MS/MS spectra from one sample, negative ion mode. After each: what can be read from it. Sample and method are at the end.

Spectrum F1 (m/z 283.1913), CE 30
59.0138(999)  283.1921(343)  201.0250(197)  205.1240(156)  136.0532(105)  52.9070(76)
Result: Best ion formula, uncertain: C16H27O4-. Estimated probability 0.60. The spectrum may be mixed. RT 51 s.
Peaks: 283.1921 precursor | 205.1240 C13H17O2- (loss of C3H10O2) | 136.0532 C8H8O2-• | 59.0138 C2H3O2-

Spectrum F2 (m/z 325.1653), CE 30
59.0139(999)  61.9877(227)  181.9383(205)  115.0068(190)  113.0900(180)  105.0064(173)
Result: Unassigned. The spectrum may be mixed. RT 51 s.

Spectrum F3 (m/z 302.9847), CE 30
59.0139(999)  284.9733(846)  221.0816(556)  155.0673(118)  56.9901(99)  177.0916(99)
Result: Neutral losses: H2O to 284.9733. The spectrum may be mixed. RT 51 s.

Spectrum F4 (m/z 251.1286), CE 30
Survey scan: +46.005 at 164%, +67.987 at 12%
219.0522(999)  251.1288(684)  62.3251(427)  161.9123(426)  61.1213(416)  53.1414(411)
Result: Best ion formula, uncertain: C14H19O4-. This ion alone may not settle the call. Some main peaks are unassigned, so the spectrum may be mixed. RT 51 s.

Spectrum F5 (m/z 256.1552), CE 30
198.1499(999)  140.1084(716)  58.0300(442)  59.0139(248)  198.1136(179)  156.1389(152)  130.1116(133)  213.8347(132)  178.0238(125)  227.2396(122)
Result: Best ion formula, uncertain: C13H22NO4-. Estimated probability 0.53. The spectrum may be mixed. RT 51 s.
Peaks: 198.1499 C11H20NO2- (loss of C2H2O2) | 198.1136 C10H16NO3- (loss of C3H6O) | 156.1389 C9H18NO- (loss of C4H4O3) | 140.1084 C8H14NO- (loss of C5H8O3) | 59.0139 C2H3O2- (loss of C11H19NO2) | 58.0300 C2H4NO- (loss of C11H18O3)

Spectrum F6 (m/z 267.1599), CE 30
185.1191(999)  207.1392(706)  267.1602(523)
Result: The ion is C15H23O4-. A better scan would help confirm this. Estimated probability 0.94. The spectrum may be mixed. RT 51 s.
Peaks: 267.1602 precursor | 207.1392 C13H19O2- (loss of C2H4O2) | 185.1191 C10H17O3- (loss of C5H6O)

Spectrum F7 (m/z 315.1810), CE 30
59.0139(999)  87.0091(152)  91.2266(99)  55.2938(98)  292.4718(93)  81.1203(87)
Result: The ion is C16H27O6-. Estimated probability 0.99. The spectrum may be mixed. RT 51 s.
Peaks: 87.0091 C3H3O3- | 59.0139 C2H3O2-

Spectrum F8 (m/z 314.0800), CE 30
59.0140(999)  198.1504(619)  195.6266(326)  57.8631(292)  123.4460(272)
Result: Best ion formula, uncertain: C14H17ClNO5-. This ion alone may not settle the call. Some main peaks are unassigned, so the spectrum may be mixed. The spectrum may be mixed. RT 51 s.

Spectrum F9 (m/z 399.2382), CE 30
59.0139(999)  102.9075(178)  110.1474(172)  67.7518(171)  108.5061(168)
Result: The ion is C21H35O7-. Estimated probability 0.91. The spectrum may be mixed. RT 51 s.
Peaks: 59.0139 C2H3O2-

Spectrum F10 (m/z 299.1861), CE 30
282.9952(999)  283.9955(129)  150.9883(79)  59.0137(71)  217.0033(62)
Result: The ion is C16H27O5-. This ion alone may not settle the call. The spectrum may be mixed. RT 51 s.

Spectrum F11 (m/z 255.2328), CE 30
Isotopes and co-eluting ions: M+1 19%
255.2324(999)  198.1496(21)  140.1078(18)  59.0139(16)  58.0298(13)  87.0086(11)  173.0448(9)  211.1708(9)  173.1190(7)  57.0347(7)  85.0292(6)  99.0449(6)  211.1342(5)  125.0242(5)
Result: Best ion formula, uncertain: C16H31O2-. A better scan would help confirm this. RT 52 s.

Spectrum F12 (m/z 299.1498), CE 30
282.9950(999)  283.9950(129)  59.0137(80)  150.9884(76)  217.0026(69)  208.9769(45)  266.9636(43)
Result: The ion is C15H23O6-. This ion alone may not settle the call. The spectrum may be mixed. RT 52 s.

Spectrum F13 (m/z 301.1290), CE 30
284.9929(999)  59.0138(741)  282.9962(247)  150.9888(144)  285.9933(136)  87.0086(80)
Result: Best ion formula, uncertain: C14H21O7-. A better scan would help confirm this. The spectrum may be mixed. RT 52 s.

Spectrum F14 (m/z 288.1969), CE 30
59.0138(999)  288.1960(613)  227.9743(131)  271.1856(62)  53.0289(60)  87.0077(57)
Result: Formula candidates: C18H26NO2- (48% of fragment height). The spectrum may be mixed. RT 52 s.

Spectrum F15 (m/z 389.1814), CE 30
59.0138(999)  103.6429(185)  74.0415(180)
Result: Best ion formula, uncertain: C18H29O9-. Estimated probability 0.66. The spectrum may be mixed. RT 52 s.
Peaks: 59.0138 C2H3O2-

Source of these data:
Mass spectrometer: Thermo Orbitrap ID-X Tribrid
Preparation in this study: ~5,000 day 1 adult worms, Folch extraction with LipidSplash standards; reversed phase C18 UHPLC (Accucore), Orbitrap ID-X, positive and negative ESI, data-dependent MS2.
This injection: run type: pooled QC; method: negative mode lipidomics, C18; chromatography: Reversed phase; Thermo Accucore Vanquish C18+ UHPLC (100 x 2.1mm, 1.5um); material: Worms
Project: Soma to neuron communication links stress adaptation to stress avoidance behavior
